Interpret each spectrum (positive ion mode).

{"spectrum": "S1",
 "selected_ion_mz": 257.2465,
 "peakList": [[103.0747,18,"C5H11O2+"],[117.0905,6,"C6H13O2+"],[131.1048,10,"C7H15O2+"],[163.1493,6],[167.1422,5],[173.1558,7],[181.1604,9],[187.1686,7,"C11H23O2+"],[237.2275,5],[257.2476,100,"C16H33O2+ (precursor)"]]}
Result: A weak lead: FA 15:0 methyl ester, C16H32O2, [M+H]+. Estimated probability 0.56. RT 10.1 min.

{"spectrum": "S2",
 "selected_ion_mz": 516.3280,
 "peakList": [[146.0933,7,"C8H13NNa+"],[175.1091,20,"C10H16NaO+"],[202.1241,15,"C13H16NO+"],[220.1378,10],[248.1300,14,"C14H18NO3+"],[266.1446,7],[344.1764,7],[404.2015,13,"C20H31NNaO6+"],[456.3087,8,"C26H43NNaO4+"],[516.3296,100,"C28H47NNaO6+ (precursor)"]]}
Result: Ion C28H47NNaO6+, likely [M+Na]+ of C28H47NO6; structure open. A better scan would help confirm this. Estimated probability 0.80. RT 10.2 min.

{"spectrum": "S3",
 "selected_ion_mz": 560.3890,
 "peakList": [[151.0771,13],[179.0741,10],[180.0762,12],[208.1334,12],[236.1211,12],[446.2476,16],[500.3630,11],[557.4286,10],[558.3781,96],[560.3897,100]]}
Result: Best ion formula, uncertain: C31H55NNaO6+. A better scan would help confirm this. RT 11.2 min.

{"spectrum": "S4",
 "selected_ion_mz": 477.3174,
 "peakList": [[125.0586,8],[135.0429,2],[153.0541,18],[154.0592,2],[171.0659,9,"C8H11O4+"],[172.0702,2],[305.1700,3,"C16H26NaO4+"],[365.1930,4,"C18H30NaO6+"],[417.2944,5,"C24H42NaO4+"],[477.3190,100,"C26H46NaO6+ (precursor)"]]}
Result: Ion C26H46NaO6+, likely [M+Na]+ of C26H46O6; structure open. Estimated probability 0.89. RT 11.3 min.
Chance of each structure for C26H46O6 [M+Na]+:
- CCCCC(CC)COC(=O)C1CCC(OC(C)=O)CC1C(=O)OCC(CC)CCCC (in silico): 6%
- CCCCC(CC)COC(=O)C1CC(OC(C)=O)CC(C(=O)OCC(CC)CCCC)C1 (in silico): 4%
- none of these: 90%

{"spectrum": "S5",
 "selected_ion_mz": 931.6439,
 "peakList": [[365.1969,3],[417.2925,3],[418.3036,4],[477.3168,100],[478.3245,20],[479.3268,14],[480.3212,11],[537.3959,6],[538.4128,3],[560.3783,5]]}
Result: Ion C52H92NaO12+, likely [2M+Na]+ of C26H46O6; structure open. This ion alone may not settle the call. Estimated probability 0.79. RT 11.3 min.

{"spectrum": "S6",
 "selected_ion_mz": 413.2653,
 "peakList": [[157.1017,7,"C12H13+"],[159.1173,7,"C12H15+"],[189.0157,8,"C8H6NaO4+"],[237.0410,7],[301.1442,5,"C16H22NaO4+"],[336.1327,7],[411.2720,6],[413.2651,100,"C24H38NaO4+ (precursor)"]]}
Result: Best ion formula, uncertain: C24H38NaO4+. Estimated probability 0.62. RT 11.3 min.
Chance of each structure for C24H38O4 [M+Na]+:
- Diisooctyl phthalate, CC(C)CCCCCOC(=O)c1ccccc1C(=O)OCCCCCC(C)C: 48%
- Dioctyl Phthalate, CCCCCCCCOC(=O)c1ccccc1C(=O)OCCCCCCCC: 6%
- CCCCCCC(C)OC(=O)c1ccccc1C(=O)OC(C)CCCCCC: 3%
- none of these: 43%

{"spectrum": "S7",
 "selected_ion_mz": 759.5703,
 "peakList": [[184.0696,6],[255.7501,4],[279.1598,8],[391.2817,100],[392.2854,24],[393.2903,5],[647.4509,7,"C36H64NaO8+"],[757.5055,5],[757.5956,6],[759.5743,22,"C44H80NaO8+ (precursor)"]]}
Result: Best ion formula, uncertain: C44H80NaO8+. Estimated probability 0.78. RT 11.5 min.

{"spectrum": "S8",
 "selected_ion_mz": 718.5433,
 "peakList": [[258.2430,29,"C15H32NO2+"],[266.2846,36,"C18H36N+"],[284.2943,47,"C18H38NO+"],[285.2971,16],[506.4896,24,"C33H64NO2+"],[524.5024,96,"C33H66NO3+"],[525.5076,37],[542.5143,100,"C33H68NO4+"],[543.5180,43],[718.5460,39,"C39H76NO10+ (precursor)"]]}
Result: [M+H]+ of C39H75NO10; probably CCCCCCCCCCCCCCCC(O)C(COC1OC(C(=O)O)C(O)C(O)C1O)NC(=O)C(O)CCCCCCCCCCCCC or a near isomer. Class: Sphingolipids. Estimated probability 0.74. RT 11.5 min.
Chance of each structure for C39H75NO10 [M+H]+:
- CCCCCCCCCCCCCCCC(O)C(COC1OC(C(=O)O)C(O)C(O)C1O)NC(=O)C(O)CCCCCCCCCCCCC: 74%
- none of these: 26%

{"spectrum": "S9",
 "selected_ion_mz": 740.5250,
 "peakList": [[253.0711,6],[271.0773,8],[524.5076,4,"C33H66NO3+"],[564.4971,40],[565.4991,18],[566.4986,5],[567.5095,4],[572.3864,5],[606.4935,4],[740.5289,100,"C39H76NNaO8P+ (precursor)"]]}
Result: Best ion formula, uncertain: C39H76NNaO8P+. This ion alone may not settle the call. Estimated probability 0.58. RT 11.5 min.

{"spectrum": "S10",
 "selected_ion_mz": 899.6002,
 "peakList": [[146.1138,7],[219.1735,100,"C15H23O+"],[220.1760,10],[221.1749,9,"C11H25O4+"],[305.0577,7],[311.1248,7,"C19H19O4+"],[537.2930,7],[682.4355,10],[897.5792,7],[899.6052,50,"C56H83O9+ (precursor)"]]}
Result: Best ion formula, uncertain: C56H83O9+. Estimated probability 0.67. RT 11.9 min.
Chance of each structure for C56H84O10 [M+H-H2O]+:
- CC(C)(C)c1cc(CCC(=O)OCC(CO)(COC(=O)CCc2cc(C(C)(C)C)c(O)c(C(C)(C)C)c2)COC(=O)CCc2cc(C(C)(C)C)c(O)c(C(C)(C)C)c2)cc(C(C)(C)C)c1O: 32%
- none of these: 68%

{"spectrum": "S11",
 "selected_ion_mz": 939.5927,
 "peakList": [[219.1748,2,"C15H23O+"],[415.1746,3],[416.1746,2],[471.2350,2],[472.2354,4],[528.3011,3],[661.3986,2],[935.6449,2],[936.6368,3],[939.5959,100,"C56H84NaO10+ (precursor)"]]}
Result: Tentatively CC(C)(C)c1cc(CCC(=O)OCC(CO)(COC(=O)CCc2cc(C(C)(C)C)c(O)c(C(C)(C)C)c2)COC(=O)CCc2cc(C(C)(C)C)c(O)c(C(C)(C)C)c2)cc(C(C)(C)C)c1O or a related isomer (C56H84O10, [M+Na]+). Estimated probability 0.51. RT 11.9 min.
Chance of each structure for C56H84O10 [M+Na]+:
- CC(C)(C)c1cc(CCC(=O)OCC(CO)(COC(=O)CCc2cc(C(C)(C)C)c(O)c(C(C)(C)C)c2)COC(=O)CCc2cc(C(C)(C)C)c(O)c(C(C)(C)C)c2)cc(C(C)(C)C)c1O: 43%
- COCC(COC(=O)CCc1cc(C(C)C)c(O)c(C(C)(C)C)c1)(COC(=O)CCc1cc(C(C)(C)C)c(O)c(C(C)(C)C)c1)COC(=O)CCc1cc(C(C)(C)C)c(O)c(C(C)(C)C)c1: 8%
- none of these: 49%

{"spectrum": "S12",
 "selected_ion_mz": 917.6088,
 "peakList": [[415.1751,100,"C23H27O7+"],[471.2379,75,"C27H35O7+"],[472.2383,20],[527.3023,81,"C31H43O7+"],[528.3029,31],[693.3634,36,"C40H53O10+"],[731.4139,20,"C44H59O9+"],[749.4258,94,"C44H61O10+"],[750.4283,51],[805.4867,29,"C48H69O10+"]]}
Result: [M+H]+ of C56H84O10; best candidate, uncertain: CC(C)(C)c1cc(CCC(=O)OCC(CO)(COC(=O)CCc2cc(C(C)(C)C)c(O)c(C(C)(C)C)c2)COC(=O)CCc2cc(C(C)(C)C)c(O)c(C(C)(C)C)c2)cc(C(C)(C)C)c1O. Estimated probability 0.57. RT 11.9 min.
Chance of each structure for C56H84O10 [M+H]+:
- CC(C)(C)c1cc(CCC(=O)OCC(CO)(COC(=O)CCc2cc(C(C)(C)C)c(O)c(C(C)(C)C)c2)COC(=O)CCc2cc(C(C)(C)C)c(O)c(C(C)(C)C)c2)cc(C(C)(C)C)c1O: 57%
- none of these: 43%

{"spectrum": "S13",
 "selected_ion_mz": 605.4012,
 "peakList": [[179.0692,6],[207.0636,9],[225.0750,14],[433.2532,8,"C23H38NaO6+"],[493.2751,16,"C25H42NaO8+"],[494.2779,6],[545.3778,5,"C31H54NaO6+"],[546.3896,5],[603.4534,5],[605.4030,100,"C33H58NaO8+ (precursor)"]]}
Result: Ion C33H58NaO8+, likely [M+Na]+ of C33H58O8; structure open. Estimated probability 0.77. RT 12.0 min.

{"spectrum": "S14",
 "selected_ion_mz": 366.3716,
 "peakList": [[199.9690,6],[284.2954,36,"C18H38NO+"],[285.2997,18],[364.2689,6],[366.3738,100,"C24H48NO+ (precursor)"]]}
Result: Tentatively N-cyclohexyloctadecanamide, CCCCCCCCCCCCCCCCCC(=O)NC1CCCCC1 or a related isomer (C24H47NO, [M+H]+). Estimated probability 0.64. RT 12.1 min.
Chance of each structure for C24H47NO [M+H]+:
- N-cyclohexyloctadecanamide, CCCCCCCCCCCCCCCCCC(=O)NC1CCCCC1: 64%
- none of these: 36%

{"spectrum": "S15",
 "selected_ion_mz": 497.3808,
 "peakList": [[97.0635,8,"C6H9O+"],[109.0635,31,"C7H9O+"],[135.0451,8,"C8H7O2+"],[153.0527,18],[154.0530,10],[181.0492,100,"C9H9O4+"],[182.0494,16],[199.0612,37,"C9H11O5+"],[255.1221,44,"C13H19O5+"],[495.3463,11]]}
Result: Ion C29H53O6+, likely [M+H]+ of C29H52O6; structure open. A better scan would help confirm this. Estimated probability 0.73. RT 12.2 min.

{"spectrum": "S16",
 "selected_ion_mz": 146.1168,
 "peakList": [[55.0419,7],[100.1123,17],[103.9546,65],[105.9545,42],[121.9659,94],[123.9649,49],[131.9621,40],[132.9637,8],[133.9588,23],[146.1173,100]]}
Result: Likely inorganic or metal-containing ion. Estimated probability 0.80. RT 12.5 min.

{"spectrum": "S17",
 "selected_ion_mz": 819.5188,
 "peakList": [[277.1129,9],[287.0900,13],[305.1042,15,"C16H17O6+"],[323.1148,16,"C16H19O7+"],[523.4761,9],[700.4772,11],[759.5015,19,"C42H72NaO10+"],[816.5546,28],[817.5607,19],[819.5214,100,"C44H76NaO12+ (precursor)"]]}
Result: Ion C44H76NaO12+, likely [M+Na]+ of C44H76O12; structure open. A better scan would help confirm this. Estimated probability 0.71. RT 12.6 min.

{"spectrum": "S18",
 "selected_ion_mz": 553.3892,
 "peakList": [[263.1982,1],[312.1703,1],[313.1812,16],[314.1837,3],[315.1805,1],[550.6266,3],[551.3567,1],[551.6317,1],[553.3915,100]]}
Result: Best ion formula, uncertain: C30H58NaO5S+. Estimated probability 0.71. RT 12.7 min.
Chance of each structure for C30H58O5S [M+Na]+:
- Didodecyl 3,3'-sulphinylbispropionate, CCCCCCCCCCCCOC(=O)CC[S+]([O-])CCC(=O)OCCCCCCCCCCCC: 36%
- none of these: 64%

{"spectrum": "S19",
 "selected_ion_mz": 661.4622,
 "peakList": [[179.0694,5],[225.0757,14],[226.0808,4],[377.1910,4,"C19H30NaO6+"],[437.2146,10,"C21H34NaO8+"],[489.3172,4,"C27H46NaO6+"],[549.3367,17,"C29H50NaO8+"],[550.3410,6],[659.4766,4],[661.4648,100,"C37H66NaO8+ (precursor)"]]}
Result: Best ion formula, uncertain: C37H66NaO8+. Estimated probability 0.57. RT 13.0 min.

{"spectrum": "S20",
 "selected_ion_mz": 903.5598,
 "peakList": [[537.2502,14,"C32H33N4O4+"],[538.2543,41],[539.2592,14],[565.2432,33,"C33H33N4O5+"],[566.2512,14,"C35H36NO6+"],[607.2566,17,"C35H35N4O6+"],[625.2672,55,"C35H37N4O7+"],[626.2709,14],[901.5764,14],[903.5637,100,"C55H75N4O7+ (precursor)"]]}
Result: Tentatively C=Cc1c(C)c2cc3nc(c4c5nc(cc6[nH]c(cc1[nH]2)c(C)c6CC)C(C)=C5C(=O)OC4(O)C(=O)OC)C(CCC(=O)OCC=C(C)CCCC(C)CCCC(C)CCCC(C)C)C3C or a related isomer (C55H74N4O7, [M+H]+). Class: Tetrapyrroles and derivatives. Estimated probability 0.50. RT 13.0 min.
Chance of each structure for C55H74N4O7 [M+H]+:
- C=Cc1c(C)c2cc3nc(c4c5nc(cc6[nH]c(cc1[nH]2)c(C)c6CC)C(C)=C5C(=O)OC4(O)C(=O)OC)C(CCC(=O)OCC=C(C)CCCC(C)CCCC(C)CCCC(C)C)C3C: 50%
- CCC1=C(C)C2=NC1=CC1=C(C)C3=C(O)C(O)(C(=O)OC)C(=C4NC(=CC5=NC(=C2)C(C(C)=O)=C5C)C(C)C4CCC(=O)OCC=C(C)CCCC(C)CCCC(C)CCCC(C)C)C3=N1: 3%
- none of these: 47%

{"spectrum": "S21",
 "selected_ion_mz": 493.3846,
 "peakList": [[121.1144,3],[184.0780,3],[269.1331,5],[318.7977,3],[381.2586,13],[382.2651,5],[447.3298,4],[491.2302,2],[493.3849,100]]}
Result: Best ion formula, uncertain: C28H54NaO5+. A better scan would help confirm this. RT 13.1 min.

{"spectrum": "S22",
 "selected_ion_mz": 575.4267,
 "peakList": [[333.1649,1,"C17H26NaO5+"],[351.1761,6,"C17H28NaO6+"],[352.1803,2],[352.2521,1],[463.3023,16,"C25H44NaO6+"],[464.3029,5],[465.3153,1,"C25H46NaO6+"],[572.4125,1],[573.4011,2],[575.4285,100,"C33H60NaO6+ (precursor)"]]}
Result: Best ion formula, uncertain: C33H60NaO6+. A better scan would help confirm this. Estimated probability 0.68. RT 13.3 min.

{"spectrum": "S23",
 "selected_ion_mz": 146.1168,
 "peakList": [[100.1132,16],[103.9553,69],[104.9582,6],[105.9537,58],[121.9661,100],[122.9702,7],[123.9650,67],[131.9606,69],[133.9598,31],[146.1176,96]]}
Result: Likely inorganic or metal-containing ion. Estimated probability 0.80. RT 13.6 min.

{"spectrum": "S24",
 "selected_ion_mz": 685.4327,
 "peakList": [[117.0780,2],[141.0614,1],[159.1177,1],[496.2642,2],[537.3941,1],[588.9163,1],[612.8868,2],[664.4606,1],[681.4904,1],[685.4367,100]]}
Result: Best ion formula, uncertain: C42H63NaO4P+. This ion alone may not settle the call. RT 14.0 min.

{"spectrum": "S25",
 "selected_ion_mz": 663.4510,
 "peakList": [[383.1394,31,"C22H24O4P+"],[439.2032,40,"C26H32O4P+"],[440.2030,31],[495.2679,93,"C30H40O4P+"],[496.2712,46],[551.3278,22,"C34H48O4P+"],[552.3325,17],[607.3893,32,"C38H56O4P+"],[608.4017,17],[663.4540,100]]}
Result: Likely Tris(2,4-di-tert-butylphenyl)phosphate, CC(C)(C)c1ccc(OP(=O)(Oc2ccc(C(C)(C)C)cc2C(C)(C)C)Oc2ccc(C(C)(C)C)cc2C(C)(C)C)c(C(C)(C)C)c1 (C42H63O4P, [M+H]+). Class: Organic phosphoric acids and derivatives. Estimated probability 0.73. RT 14.0 min.
Chance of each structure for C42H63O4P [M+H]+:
- Tris(2,4-di-tert-butylphenyl)phosphate, CC(C)(C)c1ccc(OP(=O)(Oc2ccc(C(C)(C)C)cc2C(C)(C)C)Oc2ccc(C(C)(C)C)cc2C(C)(C)C)c(C(C)(C)C)c1: 73%
- none of these: 27%

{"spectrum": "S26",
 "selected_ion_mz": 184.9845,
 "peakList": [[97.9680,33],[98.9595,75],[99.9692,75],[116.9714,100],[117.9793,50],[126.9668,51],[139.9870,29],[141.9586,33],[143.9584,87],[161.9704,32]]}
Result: Likely inorganic or metal-containing ion. A better scan would help confirm this. Estimated probability 0.65. RT 14.3 min.

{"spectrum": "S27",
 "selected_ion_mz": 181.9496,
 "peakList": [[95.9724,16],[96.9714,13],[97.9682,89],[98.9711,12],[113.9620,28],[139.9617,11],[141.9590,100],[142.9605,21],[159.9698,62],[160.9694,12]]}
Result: Likely inorganic or metal-containing ion. Estimated probability 0.80. RT 14.6 min.

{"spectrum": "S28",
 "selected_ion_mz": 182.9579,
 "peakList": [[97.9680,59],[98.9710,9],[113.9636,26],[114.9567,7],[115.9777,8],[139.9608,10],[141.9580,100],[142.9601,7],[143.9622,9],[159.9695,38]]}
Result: Likely inorganic or metal-containing ion. Estimated probability 0.80. RT 14.7 min.

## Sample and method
Species: Cyanobacteria
MS platform: maXis
Study design: A crude extract library of field-collected marine cyanobacteria from Panama and the Red Sea, profiled by LC-MS/MS for natural product discovery. Each run is a different field collection, with no designed comparison between groups.
Preparation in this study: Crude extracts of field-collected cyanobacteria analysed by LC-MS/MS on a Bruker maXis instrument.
Method: maXis LC-MS/MS
Material: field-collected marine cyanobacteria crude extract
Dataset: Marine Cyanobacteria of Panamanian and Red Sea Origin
